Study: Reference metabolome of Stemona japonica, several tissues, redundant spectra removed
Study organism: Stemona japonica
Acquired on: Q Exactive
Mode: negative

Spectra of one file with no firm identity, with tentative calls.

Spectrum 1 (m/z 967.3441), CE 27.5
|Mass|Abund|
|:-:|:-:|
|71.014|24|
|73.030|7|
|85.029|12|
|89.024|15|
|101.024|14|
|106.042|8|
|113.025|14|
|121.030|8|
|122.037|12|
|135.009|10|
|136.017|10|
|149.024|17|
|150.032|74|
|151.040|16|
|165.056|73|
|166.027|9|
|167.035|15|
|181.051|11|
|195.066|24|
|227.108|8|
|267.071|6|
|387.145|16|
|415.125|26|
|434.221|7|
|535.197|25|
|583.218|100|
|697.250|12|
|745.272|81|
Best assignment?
Low-mass fragments fit 113.025 C5H5O3-, 101.024 C4H5O3-, 89.024 C3H5O3-, 85.029 C4H5O2-, 71.014 C3H3O2-. Often a marker: 89.024 (lactate); isomers are possible.

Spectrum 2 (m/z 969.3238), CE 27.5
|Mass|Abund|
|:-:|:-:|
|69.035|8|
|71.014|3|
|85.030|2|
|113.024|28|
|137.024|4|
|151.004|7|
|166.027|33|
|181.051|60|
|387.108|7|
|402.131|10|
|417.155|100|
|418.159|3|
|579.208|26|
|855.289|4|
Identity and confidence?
Low-mass fragments fit 113.024 C5H5O3-, 69.035 C4H5O-. Often a marker: 113.024 (hexuronic acid or hexose fragment); isomers are possible.

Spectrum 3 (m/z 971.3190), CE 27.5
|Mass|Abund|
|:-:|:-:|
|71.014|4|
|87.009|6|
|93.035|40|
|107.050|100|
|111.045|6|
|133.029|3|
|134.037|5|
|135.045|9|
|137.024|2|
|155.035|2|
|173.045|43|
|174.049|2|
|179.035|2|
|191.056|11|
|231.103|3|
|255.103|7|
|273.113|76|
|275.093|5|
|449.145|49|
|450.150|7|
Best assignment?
Low-mass fragments fit 111.045 C6H7O2-, 107.050 C7H7O-, 93.035 C6H5O-, 87.009 C3H3O3-. Often a marker: 93.035 (phenolate); isomers are possible.

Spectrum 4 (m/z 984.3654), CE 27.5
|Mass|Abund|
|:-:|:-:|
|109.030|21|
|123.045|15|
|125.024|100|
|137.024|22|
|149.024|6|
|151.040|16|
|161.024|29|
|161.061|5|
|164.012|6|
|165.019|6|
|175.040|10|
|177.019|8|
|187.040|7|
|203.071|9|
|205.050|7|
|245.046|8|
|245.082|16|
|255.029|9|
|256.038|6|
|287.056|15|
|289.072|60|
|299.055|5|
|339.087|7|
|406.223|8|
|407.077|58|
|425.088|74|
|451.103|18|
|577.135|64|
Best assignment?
C52H58NO18-; most likely C52H59NO18 as [M-H]-. No structure assigned.

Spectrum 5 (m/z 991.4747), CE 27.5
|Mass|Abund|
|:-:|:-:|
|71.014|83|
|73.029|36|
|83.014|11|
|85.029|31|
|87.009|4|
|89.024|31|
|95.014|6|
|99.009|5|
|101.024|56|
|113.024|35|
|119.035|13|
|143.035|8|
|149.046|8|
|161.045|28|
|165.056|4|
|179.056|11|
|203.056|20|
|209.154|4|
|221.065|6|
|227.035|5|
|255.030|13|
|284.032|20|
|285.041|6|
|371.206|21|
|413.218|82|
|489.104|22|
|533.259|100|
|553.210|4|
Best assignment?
Best ion formula, uncertain: C47H75O22-.

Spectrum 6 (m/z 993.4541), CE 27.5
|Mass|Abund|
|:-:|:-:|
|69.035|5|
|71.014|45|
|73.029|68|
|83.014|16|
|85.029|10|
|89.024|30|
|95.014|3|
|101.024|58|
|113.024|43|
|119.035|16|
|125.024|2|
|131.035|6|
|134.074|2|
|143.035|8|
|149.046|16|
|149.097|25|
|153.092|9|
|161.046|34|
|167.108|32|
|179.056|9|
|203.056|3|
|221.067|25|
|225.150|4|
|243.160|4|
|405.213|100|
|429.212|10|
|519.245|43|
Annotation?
Best ion formula, uncertain: C46H73O23-.

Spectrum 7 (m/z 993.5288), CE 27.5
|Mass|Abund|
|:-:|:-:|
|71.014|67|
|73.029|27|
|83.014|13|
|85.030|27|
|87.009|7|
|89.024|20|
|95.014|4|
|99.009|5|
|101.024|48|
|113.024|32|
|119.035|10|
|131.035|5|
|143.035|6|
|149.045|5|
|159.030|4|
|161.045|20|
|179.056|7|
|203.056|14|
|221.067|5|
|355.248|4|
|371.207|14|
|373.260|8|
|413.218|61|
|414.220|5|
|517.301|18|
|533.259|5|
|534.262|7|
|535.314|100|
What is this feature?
Low-mass fragments fit 113.024 C5H5O3-, 101.024 C4H5O3-, 85.030 C4H5O2-, 73.029 C3H5O2-, 71.014 C3H3O2-. Often a marker: 113.024 (hexuronic acid or hexose fragment); isomers are possible.

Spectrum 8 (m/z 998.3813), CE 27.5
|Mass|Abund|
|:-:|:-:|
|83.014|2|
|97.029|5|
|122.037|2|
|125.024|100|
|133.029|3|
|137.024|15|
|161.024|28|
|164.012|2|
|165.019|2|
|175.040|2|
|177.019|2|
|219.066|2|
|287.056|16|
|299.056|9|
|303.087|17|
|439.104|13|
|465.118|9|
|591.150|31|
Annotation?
Low-mass fragments fit 125.024 C6H5O3-, 97.029 C5H5O2-.
